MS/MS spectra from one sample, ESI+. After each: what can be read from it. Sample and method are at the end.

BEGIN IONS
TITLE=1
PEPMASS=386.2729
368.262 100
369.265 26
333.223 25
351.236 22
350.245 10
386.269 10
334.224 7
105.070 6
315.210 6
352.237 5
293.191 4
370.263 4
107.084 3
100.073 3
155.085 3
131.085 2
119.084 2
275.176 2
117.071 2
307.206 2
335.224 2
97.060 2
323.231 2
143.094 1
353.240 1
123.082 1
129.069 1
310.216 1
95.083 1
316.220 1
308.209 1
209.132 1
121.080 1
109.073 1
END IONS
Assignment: Neutral losses: H2O to 368.262, H2O + NH3 to 351.236. Formula candidates: C24H36NO3+, score 0.83. The first would be C24H35NO3 as [M+H]+. Under C24H36NO3+: fragments: 368.262 C24H34NO2+, 351.236 C24H31O2+, 350.245 C24H32NO+, 333.223 C24H29O+, 315.210 C24H27+, 293.191 C21H25O+, 105.070 C8H9+. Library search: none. Observed at 880 s.

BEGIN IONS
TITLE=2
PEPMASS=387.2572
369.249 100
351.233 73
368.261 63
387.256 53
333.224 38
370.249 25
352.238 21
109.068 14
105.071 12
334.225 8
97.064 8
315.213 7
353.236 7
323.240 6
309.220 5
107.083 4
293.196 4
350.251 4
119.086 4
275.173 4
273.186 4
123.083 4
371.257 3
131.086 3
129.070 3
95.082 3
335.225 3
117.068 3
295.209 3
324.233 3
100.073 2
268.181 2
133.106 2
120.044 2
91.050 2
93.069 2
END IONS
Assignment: Ion C24H35O4+, likely [M+H]+ of C24H34O4; structure open. Observed at 883 s.

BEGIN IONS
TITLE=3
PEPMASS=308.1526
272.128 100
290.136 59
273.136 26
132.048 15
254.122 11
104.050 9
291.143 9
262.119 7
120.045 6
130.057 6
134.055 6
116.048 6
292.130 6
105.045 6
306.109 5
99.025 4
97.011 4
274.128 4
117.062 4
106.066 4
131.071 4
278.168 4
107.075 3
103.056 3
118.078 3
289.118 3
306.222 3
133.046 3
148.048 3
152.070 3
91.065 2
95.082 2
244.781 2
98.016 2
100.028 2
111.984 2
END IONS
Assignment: Tentative composition C16H22NO5+. Confidence 0.57. Observed at 890 s.
Peak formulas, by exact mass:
104.050 = C7H6N+
116.048 = C8H6N+
120.045 = C7H6NO+
272.128 = C16H18NO3+
290.136 = C16H20NO4+

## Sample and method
Source: Micromonospora aurantiaca
Instrument: micrOTOF-Q II
Preparation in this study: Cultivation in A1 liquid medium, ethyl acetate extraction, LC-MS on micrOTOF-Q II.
Material: culture extract
Medium: A1 liquid medium
Extract: ethyl acetate
Title: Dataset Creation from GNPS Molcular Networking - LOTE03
